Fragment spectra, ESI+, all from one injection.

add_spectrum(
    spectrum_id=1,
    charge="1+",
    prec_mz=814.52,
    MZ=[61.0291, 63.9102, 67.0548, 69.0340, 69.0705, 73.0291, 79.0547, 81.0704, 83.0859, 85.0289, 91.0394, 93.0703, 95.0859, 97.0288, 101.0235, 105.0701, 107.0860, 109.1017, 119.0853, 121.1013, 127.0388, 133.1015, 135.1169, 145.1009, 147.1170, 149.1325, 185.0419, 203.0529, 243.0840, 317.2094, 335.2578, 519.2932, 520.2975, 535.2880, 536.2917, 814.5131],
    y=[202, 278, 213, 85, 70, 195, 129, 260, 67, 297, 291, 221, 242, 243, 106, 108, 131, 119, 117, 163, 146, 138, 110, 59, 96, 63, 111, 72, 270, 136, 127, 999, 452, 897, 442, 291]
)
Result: Fragments with one fitting formula: 149.1325 C11H17+, 147.1170 C11H15+, 145.1009 C11H13+, 135.1169 C10H15+, 133.1015 C10H13+, 127.0388 C6H7O3+, 121.1013 C9H13+, 119.0853 C9H11+, 109.1017 C8H13+, 107.0860 C8H11+, 105.0701 C8H9+, 101.0235 C4H5O3+, 97.0288 C5H5O2+, 95.0859 C7H11+, 93.0703 C7H9+, 91.0394 C3H7O3+, 85.0289 C4H5O2+, 83.0859 C6H11+, 81.0704 C6H9+, 79.0547 C6H7+, 73.0291 C3H5O2+, 69.0705 C5H9+, 69.0340 C4H5O+, 67.0548 C5H7+, 61.0291 C2H5O2+. No confident formula. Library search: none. tR 476 s.

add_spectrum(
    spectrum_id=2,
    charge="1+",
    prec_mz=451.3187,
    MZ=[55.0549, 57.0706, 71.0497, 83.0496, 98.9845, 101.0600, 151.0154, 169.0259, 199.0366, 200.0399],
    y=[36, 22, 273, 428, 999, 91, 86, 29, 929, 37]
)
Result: Fragments with one fitting formula: 101.0600 C5H9O2+, 83.0496 C5H7O+, 71.0497 C4H7O+. No confident formula. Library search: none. tR 476 s.

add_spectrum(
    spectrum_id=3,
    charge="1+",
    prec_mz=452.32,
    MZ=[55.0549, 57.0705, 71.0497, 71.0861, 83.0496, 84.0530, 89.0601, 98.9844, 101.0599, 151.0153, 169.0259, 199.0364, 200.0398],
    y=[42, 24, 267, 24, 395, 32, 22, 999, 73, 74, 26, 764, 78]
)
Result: Fragments with one fitting formula: 101.0599 C5H9O2+, 83.0496 C5H7O+, 71.0497 C4H7O+. No confident formula. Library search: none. tR 476 s.

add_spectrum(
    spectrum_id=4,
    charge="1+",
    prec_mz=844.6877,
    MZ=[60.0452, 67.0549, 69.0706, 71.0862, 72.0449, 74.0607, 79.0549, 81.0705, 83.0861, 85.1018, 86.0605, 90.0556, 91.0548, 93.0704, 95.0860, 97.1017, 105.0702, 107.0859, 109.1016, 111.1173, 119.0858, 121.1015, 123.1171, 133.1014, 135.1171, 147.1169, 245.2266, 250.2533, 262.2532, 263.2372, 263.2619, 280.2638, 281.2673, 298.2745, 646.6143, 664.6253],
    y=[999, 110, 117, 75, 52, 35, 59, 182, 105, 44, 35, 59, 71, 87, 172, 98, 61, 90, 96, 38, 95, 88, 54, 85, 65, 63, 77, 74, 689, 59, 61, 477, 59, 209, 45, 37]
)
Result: Fragments with one fitting formula: 147.1169 C11H15+, 135.1171 C10H15+, 133.1014 C10H13+, 123.1171 C9H15+, 121.1015 C9H13+, 119.0858 C9H11+, 109.1016 C8H13+, 107.0859 C8H11+, 105.0702 C8H9+, 97.1017 C7H13+, 95.0860 C7H11+, 93.0704 C7H9+, 91.0548 C7H7+, 90.0556 C3H8NO2+, 83.0861 C6H11+, 81.0705 C6H9+, 79.0549 C6H7+, 72.0449 C3H6NO+, 71.0862 C5H11+, 67.0549 C5H7+. No confident formula. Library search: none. tR 476 s.

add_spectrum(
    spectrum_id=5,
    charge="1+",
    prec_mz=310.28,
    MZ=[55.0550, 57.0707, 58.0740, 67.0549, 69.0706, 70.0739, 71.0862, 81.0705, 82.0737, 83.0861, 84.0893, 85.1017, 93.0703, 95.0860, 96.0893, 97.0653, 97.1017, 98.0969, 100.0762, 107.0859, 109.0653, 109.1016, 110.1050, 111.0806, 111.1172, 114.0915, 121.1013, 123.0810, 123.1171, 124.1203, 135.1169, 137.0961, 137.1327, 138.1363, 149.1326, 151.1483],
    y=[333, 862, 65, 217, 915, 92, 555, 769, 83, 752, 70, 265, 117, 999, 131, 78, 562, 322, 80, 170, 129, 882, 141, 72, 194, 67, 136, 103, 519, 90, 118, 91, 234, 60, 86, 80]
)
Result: Fragments with one fitting formula: 109.1016 C8H13+, 109.0653 C7H9O+, 107.0859 C8H11+, 100.0762 C5H10NO+, 98.0969 C6H12N+, 97.1017 C7H13+, 97.0653 C6H9O+, 95.0860 C7H11+, 93.0703 C7H9+, 85.1017 C6H13+, 83.0861 C6H11+, 81.0705 C6H9+, 71.0862 C5H11+, 67.0549 C5H7+. No confident formula. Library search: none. tR 477 s.

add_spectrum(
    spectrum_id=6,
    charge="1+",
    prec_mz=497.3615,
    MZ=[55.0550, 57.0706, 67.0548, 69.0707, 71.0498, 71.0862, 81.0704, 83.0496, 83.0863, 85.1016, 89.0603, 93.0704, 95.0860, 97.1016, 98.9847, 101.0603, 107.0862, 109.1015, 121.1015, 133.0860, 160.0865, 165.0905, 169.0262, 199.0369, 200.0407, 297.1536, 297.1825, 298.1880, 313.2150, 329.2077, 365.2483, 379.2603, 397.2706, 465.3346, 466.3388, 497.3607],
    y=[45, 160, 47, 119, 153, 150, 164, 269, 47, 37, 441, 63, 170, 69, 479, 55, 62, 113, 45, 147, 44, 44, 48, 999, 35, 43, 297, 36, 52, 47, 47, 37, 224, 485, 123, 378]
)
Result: Fragments with one fitting formula: 133.0860 C6H13O3+, 109.1015 C8H13+, 107.0862 C8H11+, 101.0603 C5H9O2+, 97.1016 C7H13+, 95.0860 C7H11+, 93.0704 C7H9+, 89.0603 C4H9O2+, 83.0496 C5H7O+, 81.0704 C6H9+, 71.0498 C4H7O+. Often a marker: 89.0603 (polyethylene glycol unit); isomers are possible. No confident formula. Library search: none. tR 477 s.

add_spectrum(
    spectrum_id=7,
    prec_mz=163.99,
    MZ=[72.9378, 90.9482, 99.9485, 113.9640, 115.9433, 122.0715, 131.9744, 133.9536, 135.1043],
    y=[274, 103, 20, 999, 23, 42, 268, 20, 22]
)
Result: Likely inorganic or metal-containing ion. tR 478 s.

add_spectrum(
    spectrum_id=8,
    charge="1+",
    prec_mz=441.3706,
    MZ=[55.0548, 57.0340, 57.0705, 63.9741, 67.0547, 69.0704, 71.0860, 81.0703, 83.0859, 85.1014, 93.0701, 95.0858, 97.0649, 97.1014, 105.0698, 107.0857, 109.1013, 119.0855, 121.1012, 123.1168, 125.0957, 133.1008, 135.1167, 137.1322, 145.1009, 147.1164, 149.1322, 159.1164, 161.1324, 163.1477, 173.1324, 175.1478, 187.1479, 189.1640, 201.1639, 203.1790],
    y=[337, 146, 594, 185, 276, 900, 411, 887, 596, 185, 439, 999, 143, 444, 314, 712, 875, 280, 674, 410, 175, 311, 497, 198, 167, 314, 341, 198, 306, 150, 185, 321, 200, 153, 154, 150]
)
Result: Fragments with one fitting formula: 173.1324 C13H17+, 161.1324 C12H17+, 149.1322 C11H17+, 145.1009 C11H13+, 137.1322 C10H17+, 135.1167 C10H15+, 133.1008 C10H13+, 123.1168 C9H15+, 121.1012 C9H13+, 119.0855 C9H11+, 109.1013 C8H13+, 107.0857 C8H11+, 105.0698 C8H9+, 97.1014 C7H13+, 97.0649 C6H9O+, 95.0858 C7H11+, 93.0701 C7H9+, 85.1014 C6H13+, 83.0859 C6H11+, 81.0703 C6H9+, 71.0860 C5H11+, 69.0704 C5H9+, 67.0547 C5H7+, 57.0705 C4H9+, 57.0340 C3H5O+, 55.0548 C4H7+. No confident formula. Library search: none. tR 479 s.

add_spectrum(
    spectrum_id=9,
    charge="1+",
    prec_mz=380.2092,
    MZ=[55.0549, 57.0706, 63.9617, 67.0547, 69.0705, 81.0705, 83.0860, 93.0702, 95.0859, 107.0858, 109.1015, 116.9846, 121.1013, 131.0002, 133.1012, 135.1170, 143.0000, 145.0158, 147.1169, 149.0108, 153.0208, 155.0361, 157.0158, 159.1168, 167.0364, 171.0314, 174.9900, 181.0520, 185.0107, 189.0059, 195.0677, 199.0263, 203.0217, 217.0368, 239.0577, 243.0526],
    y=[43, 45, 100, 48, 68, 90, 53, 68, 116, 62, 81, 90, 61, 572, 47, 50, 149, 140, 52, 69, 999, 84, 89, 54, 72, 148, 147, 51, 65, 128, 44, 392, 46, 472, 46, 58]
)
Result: Likely metal adduct ion. This scan alone may not settle the call. tR 479 s.

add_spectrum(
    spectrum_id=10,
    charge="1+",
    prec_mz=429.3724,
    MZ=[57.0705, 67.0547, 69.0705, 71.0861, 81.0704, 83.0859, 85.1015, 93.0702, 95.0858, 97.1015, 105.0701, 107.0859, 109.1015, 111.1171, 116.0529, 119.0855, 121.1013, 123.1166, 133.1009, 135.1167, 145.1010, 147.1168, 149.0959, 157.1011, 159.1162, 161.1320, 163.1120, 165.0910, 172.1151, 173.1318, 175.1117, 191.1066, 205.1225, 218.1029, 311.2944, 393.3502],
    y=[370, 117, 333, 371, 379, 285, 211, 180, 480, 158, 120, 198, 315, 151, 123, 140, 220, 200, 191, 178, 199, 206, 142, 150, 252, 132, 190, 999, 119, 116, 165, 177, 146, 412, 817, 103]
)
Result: Fragments with one fitting formula: 163.1120 C11H15O+, 157.1011 C12H13+, 149.0959 C10H13O+, 147.1168 C11H15+, 145.1010 C11H13+, 135.1167 C10H15+, 133.1009 C10H13+, 123.1166 C9H15+, 121.1013 C9H13+, 119.0855 C9H11+, 111.1171 C8H15+, 109.1015 C8H13+, 107.0859 C8H11+, 105.0701 C8H9+, 97.1015 C7H13+, 95.0858 C7H11+, 93.0702 C7H9+, 85.1015 C6H13+, 83.0859 C6H11+, 81.0704 C6H9+, 71.0861 C5H11+, 69.0705 C5H9+, 67.0547 C5H7+. No confident formula. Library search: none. tR 479 s.

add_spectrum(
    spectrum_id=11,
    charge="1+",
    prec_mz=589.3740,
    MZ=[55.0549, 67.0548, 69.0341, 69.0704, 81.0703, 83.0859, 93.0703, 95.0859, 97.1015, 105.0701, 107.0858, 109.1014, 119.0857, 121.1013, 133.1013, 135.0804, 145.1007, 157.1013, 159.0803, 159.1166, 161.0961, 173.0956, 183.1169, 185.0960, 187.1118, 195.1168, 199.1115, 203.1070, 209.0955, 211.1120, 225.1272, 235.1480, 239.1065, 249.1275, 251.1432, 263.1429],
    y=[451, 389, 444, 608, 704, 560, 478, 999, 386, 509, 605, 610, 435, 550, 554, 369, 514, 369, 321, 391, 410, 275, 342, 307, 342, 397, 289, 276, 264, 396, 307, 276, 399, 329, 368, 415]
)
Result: Fragments with one fitting formula: 159.1166 C12H15+, 159.0803 C11H11O+, 157.1013 C12H13+, 135.0804 C9H11O+, 133.1013 C10H13+, 121.1013 C9H13+, 119.0857 C9H11+, 109.1014 C8H13+, 107.0858 C8H11+, 105.0701 C8H9+, 97.1015 C7H13+, 95.0859 C7H11+, 93.0703 C7H9+, 83.0859 C6H11+, 81.0703 C6H9+, 69.0704 C5H9+, 69.0341 C4H5O+, 67.0548 C5H7+, 55.0549 C4H7+. No confident formula. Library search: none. tR 479 s.

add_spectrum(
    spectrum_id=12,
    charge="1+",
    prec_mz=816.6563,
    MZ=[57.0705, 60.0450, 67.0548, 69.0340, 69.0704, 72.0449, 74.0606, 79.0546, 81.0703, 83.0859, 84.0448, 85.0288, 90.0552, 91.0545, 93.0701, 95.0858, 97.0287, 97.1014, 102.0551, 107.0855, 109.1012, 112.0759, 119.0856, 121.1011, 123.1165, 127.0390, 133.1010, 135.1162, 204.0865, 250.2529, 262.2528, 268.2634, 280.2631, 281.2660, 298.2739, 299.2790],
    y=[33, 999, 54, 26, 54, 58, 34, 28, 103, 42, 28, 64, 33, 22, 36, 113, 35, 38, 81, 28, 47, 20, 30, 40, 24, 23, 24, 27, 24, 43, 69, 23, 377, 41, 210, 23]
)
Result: Fragments with one fitting formula: 102.0551 C4H8NO2+, 95.0858 C7H11+, 85.0288 C4H5O2+, 81.0703 C6H9+, 72.0449 C3H6NO+, 69.0704 C5H9+, 67.0548 C5H7+, 60.0450 C2H6NO+. No confident formula. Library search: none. tR 479 s.

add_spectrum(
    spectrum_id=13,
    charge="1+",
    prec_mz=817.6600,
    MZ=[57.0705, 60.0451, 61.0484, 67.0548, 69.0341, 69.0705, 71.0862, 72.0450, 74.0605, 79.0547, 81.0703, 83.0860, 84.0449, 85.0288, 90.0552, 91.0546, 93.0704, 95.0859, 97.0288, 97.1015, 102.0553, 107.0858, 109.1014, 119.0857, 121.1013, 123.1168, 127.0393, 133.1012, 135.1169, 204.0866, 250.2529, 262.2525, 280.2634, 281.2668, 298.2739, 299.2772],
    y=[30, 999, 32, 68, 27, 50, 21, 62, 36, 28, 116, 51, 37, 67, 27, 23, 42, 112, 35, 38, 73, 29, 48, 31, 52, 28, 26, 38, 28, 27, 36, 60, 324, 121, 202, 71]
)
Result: A weak lead: HexCer 40:1;O4, C46H89NO10, [M+H]+. What was isolated is the M+1 isotope of that ion. tR 480 s.

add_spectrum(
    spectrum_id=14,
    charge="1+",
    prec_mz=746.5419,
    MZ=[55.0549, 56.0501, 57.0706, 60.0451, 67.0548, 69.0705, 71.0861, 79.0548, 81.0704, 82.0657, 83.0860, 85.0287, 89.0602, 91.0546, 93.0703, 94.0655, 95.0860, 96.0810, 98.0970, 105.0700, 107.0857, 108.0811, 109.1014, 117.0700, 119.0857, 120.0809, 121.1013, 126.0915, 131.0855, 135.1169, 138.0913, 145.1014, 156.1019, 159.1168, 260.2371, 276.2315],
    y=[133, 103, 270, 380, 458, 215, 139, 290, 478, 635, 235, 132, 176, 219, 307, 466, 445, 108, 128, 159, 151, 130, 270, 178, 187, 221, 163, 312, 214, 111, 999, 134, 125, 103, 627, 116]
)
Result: Fragments with one fitting formula: 159.1168 C12H15+, 156.1019 C8H14NO2+, 145.1014 C11H13+, 138.0913 C8H12NO+, 135.1169 C10H15+, 131.0855 C10H11+, 126.0915 C7H12NO+, 121.1013 C9H13+, 120.0809 C8H10N+, 119.0857 C9H11+, 117.0700 C9H9+, 109.1014 C8H13+, 108.0811 C7H10N+, 107.0857 C8H11+, 105.0700 C8H9+, 98.0970 C6H12N+, 96.0810 C6H10N+, 95.0860 C7H11+, 94.0655 C6H8N+, 93.0703 C7H9+, 91.0546 C7H7+, 89.0602 C4H9O2+, 85.0287 C4H5O2+, 83.0860 C6H11+, 82.0657 C5H8N+, 81.0704 C6H9+, 79.0548 C6H7+, 71.0861 C5H11+, 69.0705 C5H9+, 67.0548 C5H7+, 56.0501 C3H6N+. Often a marker: 120.0809 (phenylalanine immonium), 91.0546 (benzyl or tropylium), 89.0602 (polyethylene glycol unit); isomers are possible. No confident formula. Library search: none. tR 480 s.

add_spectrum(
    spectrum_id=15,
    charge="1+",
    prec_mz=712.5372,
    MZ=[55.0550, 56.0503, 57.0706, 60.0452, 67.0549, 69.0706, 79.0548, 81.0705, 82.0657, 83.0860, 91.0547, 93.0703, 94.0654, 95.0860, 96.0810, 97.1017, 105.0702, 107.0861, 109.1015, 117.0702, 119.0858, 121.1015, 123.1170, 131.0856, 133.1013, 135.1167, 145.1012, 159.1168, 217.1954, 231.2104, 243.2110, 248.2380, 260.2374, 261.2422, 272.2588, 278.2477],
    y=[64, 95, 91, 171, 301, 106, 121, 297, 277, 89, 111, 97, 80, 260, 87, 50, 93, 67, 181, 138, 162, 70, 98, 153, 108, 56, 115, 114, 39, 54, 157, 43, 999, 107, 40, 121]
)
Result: Fragments with one fitting formula: 159.1168 C12H15+, 145.1012 C11H13+, 135.1167 C10H15+, 133.1013 C10H13+, 131.0856 C10H11+, 123.1170 C9H15+, 121.1015 C9H13+, 119.0858 C9H11+, 117.0702 C9H9+, 109.1015 C8H13+, 107.0861 C8H11+, 105.0702 C8H9+, 97.1017 C7H13+, 96.0810 C6H10N+, 95.0860 C7H11+, 94.0654 C6H8N+, 93.0703 C7H9+, 91.0547 C7H7+, 83.0860 C6H11+, 82.0657 C5H8N+, 81.0705 C6H9+, 79.0548 C6H7+, 67.0549 C5H7+. No confident formula. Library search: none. tR 481 s.

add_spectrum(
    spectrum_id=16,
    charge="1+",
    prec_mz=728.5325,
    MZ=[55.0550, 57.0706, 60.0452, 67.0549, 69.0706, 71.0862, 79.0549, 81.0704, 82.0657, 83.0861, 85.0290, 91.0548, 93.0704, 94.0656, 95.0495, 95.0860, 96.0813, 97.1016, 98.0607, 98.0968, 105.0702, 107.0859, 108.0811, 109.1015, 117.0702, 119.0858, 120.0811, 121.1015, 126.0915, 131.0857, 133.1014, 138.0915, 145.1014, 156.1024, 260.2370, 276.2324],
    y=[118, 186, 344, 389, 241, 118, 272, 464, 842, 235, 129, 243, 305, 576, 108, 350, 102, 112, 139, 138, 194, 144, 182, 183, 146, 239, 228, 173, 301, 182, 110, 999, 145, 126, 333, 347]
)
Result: Fragments with one fitting formula: 156.1024 C8H14NO2+, 145.1014 C11H13+, 138.0915 C8H12NO+, 133.1014 C10H13+, 131.0857 C10H11+, 126.0915 C7H12NO+, 121.1015 C9H13+, 120.0811 C8H10N+, 119.0858 C9H11+, 117.0702 C9H9+, 109.1015 C8H13+, 108.0811 C7H10N+, 107.0859 C8H11+, 105.0702 C8H9+, 98.0968 C6H12N+, 98.0607 C5H8NO+, 97.1016 C7H13+, 96.0813 C6H10N+, 95.0860 C7H11+, 95.0495 C6H7O+, 94.0656 C6H8N+, 93.0704 C7H9+, 91.0548 C7H7+, 85.0290 C4H5O2+, 83.0861 C6H11+, 82.0657 C5H8N+, 81.0704 C6H9+, 79.0549 C6H7+, 71.0862 C5H11+, 69.0706 C5H9+. Often a marker: 120.0811 (phenylalanine immonium), 91.0548 (benzyl or tropylium); isomers are possible. No confident formula. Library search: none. tR 481 s.

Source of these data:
Species: Euphorbiaceae
Acquired on: Q-Exactive Plus
Preparation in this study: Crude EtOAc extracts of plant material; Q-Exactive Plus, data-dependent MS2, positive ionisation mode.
Sample metadata: extract: ethyl acetate; setting: New Caledonia; material: plant crude extract; method: Q-Exactive Plus, ddMS2, positive mode
Study: New Caledonian Euphorbiaceae part1
Tags: euphorbiaceae, new-caledonia
